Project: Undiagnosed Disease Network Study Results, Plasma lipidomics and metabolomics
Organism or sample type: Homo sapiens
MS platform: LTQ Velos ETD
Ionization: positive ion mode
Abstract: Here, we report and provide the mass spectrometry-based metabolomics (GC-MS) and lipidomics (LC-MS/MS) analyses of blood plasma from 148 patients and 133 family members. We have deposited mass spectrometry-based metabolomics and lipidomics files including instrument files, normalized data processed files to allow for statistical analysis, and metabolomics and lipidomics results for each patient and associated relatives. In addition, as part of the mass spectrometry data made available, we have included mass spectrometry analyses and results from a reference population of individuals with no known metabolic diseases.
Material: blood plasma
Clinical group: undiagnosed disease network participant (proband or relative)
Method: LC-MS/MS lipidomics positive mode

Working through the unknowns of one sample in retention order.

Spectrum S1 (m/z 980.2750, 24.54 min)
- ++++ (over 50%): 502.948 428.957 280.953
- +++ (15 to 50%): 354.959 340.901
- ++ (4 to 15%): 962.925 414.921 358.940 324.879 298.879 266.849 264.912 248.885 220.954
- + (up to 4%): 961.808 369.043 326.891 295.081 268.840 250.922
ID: C45H51NNaO22+; most likely C45H51NO22 as [M+Na]+. No structure assigned. This scan alone may not settle the call.
Assigned peaks: m/z 220.954 C3H2NaO10+ | m/z 354.959 C3H8NaO18+

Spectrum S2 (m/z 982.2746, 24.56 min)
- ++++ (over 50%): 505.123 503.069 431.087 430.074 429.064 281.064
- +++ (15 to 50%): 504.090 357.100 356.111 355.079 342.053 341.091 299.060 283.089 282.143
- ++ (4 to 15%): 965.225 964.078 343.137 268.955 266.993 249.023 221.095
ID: Tentative composition C43H52NO25+. This scan alone may not settle the call.
Assigned peaks: m/z 249.023 C8H9O9+ | m/z 299.060 C9H15O11+ | m/z 343.137 C16H23O8+ | m/z 356.111 C16H20O9+• | m/z 357.100 C22H15NO4+• | m/z 430.074 C17H18O13+• | m/z 431.087 C10H23O18+ | m/z 504.090 C26H18NO10+

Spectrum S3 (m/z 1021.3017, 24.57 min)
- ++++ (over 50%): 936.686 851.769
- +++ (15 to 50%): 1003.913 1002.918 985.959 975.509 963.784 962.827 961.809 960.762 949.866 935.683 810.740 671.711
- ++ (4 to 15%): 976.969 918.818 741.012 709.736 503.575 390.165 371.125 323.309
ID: Tentative composition C47H54N2NaO22+. Another ion of the same compound would help confirm this.

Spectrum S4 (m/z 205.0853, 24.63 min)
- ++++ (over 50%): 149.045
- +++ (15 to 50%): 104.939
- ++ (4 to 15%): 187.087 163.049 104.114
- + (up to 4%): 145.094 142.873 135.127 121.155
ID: Tentative composition C12H13O3+. This scan alone may not settle the call. Some main peaks are unassigned, so the spectrum may be mixed.

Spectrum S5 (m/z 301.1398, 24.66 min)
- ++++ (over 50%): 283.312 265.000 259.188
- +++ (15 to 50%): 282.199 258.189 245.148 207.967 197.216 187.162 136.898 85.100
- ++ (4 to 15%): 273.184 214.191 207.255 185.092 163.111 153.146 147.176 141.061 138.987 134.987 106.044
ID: Tentative composition C16H22NaO4+. This scan alone may not settle the call.

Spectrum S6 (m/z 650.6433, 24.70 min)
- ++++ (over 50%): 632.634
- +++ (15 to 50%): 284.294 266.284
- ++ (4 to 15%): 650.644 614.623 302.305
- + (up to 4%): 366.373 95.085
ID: A weak lead: Cer 42:1;O2, C42H83NO3, [M+H]+.
Assigned peaks: m/z 266.284 C18H36N+ | m/z 284.294 C18H38NO+ | m/z 302.305 C18H40NO2+ | m/z 614.623 C42H80NO+ (loss of 2 H2O) | m/z 632.634 C42H82NO2+ (loss of H2O) | m/z 650.644 C42H84NO3+ precursor

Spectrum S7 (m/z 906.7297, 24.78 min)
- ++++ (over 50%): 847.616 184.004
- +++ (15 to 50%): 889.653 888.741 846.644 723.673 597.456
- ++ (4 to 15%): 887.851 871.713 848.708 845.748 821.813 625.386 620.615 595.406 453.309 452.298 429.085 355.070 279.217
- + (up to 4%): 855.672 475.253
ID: Tentative composition C54H101NO7P+. This scan alone may not settle the call.

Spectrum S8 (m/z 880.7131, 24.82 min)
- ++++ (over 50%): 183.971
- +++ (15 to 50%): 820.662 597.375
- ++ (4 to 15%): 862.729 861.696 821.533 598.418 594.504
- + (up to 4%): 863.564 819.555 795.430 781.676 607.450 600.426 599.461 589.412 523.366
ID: Tentative composition C52H99NO7P+.

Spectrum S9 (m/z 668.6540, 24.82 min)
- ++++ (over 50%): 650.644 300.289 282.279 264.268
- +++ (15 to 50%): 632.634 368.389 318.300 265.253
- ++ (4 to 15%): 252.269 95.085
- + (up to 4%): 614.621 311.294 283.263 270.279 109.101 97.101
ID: Likely the lipid Cer 42:0;O3 (C42H85NO4, [M+H]+).
Assigned peaks: m/z 95.085 C7H11+ | m/z 252.269 C17H34N+ | m/z 264.268 C18H34N+ | m/z 265.253 C18H33O+ | m/z 282.279 C18H36NO+ | m/z 300.289 C18H38NO2+ | m/z 318.300 C18H40NO3+ | m/z 368.389 C24H50NO+ | m/z 632.634 C42H82NO2+ (loss of 2 H2O) | m/z 650.644 C42H84NO3+ (loss of H2O)

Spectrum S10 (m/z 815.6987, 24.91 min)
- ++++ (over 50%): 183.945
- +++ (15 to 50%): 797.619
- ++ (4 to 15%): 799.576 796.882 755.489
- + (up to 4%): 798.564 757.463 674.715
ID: Composition C47H96N2O6P+; not identified further. This scan alone may not settle the call. Some main peaks are unassigned, so the spectrum may be mixed.

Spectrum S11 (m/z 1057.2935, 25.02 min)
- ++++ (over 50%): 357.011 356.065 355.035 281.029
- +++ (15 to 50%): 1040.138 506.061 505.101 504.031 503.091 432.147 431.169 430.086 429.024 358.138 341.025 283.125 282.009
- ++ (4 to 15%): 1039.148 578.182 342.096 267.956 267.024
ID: Reads as siloxane background ion. This scan alone may not settle the call.

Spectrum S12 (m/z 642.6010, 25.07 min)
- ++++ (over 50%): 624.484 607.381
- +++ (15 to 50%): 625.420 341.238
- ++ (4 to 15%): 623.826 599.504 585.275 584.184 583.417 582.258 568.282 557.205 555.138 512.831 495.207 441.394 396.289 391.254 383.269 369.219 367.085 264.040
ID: Tentative composition C39H80NO5+.

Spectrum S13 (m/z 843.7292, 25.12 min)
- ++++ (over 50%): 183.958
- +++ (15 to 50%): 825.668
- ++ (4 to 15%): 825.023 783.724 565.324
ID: Composition C49H100N2O6P+; not identified further. This scan alone may not settle the call. Some main peaks are unassigned, so the spectrum may be mixed.

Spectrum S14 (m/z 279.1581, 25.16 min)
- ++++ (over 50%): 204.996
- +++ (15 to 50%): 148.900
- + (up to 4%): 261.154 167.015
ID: Composition C16H23O4+; not identified further. This scan alone may not settle the call. Some main peaks are unassigned, so the spectrum may be mixed.

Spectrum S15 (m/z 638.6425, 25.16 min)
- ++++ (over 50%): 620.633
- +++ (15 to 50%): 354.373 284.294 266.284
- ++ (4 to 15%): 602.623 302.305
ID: Likely the lipid Cer 41:0;O2 (C41H83NO3, [M+H]+).
Assigned peaks: m/z 266.284 C18H36N+ | m/z 284.294 C18H38NO+ | m/z 302.305 C18H40NO2+ | m/z 354.373 C23H48NO+ | m/z 602.623 C41H80NO+ (loss of 2 H2O) | m/z 620.633 C41H82NO2+ (loss of H2O)

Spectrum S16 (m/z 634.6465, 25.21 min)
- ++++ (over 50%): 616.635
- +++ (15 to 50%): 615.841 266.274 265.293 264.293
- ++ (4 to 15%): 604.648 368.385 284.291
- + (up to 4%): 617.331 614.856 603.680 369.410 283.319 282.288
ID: Tentative composition C42H84NO2+. Some main peaks are unassigned, so the spectrum may be mixed.

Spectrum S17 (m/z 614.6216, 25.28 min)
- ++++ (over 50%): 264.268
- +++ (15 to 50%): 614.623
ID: Likely the lipid Cer 42:1;O2 (C42H83NO3, [M+H-2H2O]+).
Assigned peaks: m/z 264.268 C18H34N+ | m/z 614.623 C42H80NO+ precursor

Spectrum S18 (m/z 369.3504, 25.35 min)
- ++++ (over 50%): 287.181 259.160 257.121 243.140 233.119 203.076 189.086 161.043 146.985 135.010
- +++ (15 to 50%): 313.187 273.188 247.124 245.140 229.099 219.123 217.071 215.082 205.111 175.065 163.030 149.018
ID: Composition C27H45+; not identified further. This scan alone may not settle the call. Some main peaks are unassigned, so the spectrum may be mixed.

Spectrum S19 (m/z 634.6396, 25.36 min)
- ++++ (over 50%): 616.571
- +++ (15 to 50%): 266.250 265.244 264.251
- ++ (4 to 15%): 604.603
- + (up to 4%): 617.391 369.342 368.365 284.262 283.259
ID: Tentative composition C42H82NO2+. What was isolated is the M+2 isotope of that ion.

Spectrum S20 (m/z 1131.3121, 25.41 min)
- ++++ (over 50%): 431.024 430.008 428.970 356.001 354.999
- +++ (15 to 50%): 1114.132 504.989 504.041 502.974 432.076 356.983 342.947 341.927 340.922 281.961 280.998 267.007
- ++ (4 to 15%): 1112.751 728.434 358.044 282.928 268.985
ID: Reads as siloxane background ion. This scan alone may not settle the call.

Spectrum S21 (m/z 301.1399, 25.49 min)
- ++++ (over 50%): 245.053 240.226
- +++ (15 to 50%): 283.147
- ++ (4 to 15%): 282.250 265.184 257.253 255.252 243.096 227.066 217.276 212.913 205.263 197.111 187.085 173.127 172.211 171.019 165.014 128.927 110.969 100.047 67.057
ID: Tentative composition C16H22NaO4+. This scan alone may not settle the call.

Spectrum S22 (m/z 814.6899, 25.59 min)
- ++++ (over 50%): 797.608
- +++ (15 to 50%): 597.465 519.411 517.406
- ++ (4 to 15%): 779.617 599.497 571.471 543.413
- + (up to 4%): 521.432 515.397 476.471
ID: Composition C51H92NO6+; not identified further. This scan alone may not settle the call. Some main peaks are unassigned, so the spectrum may be mixed.
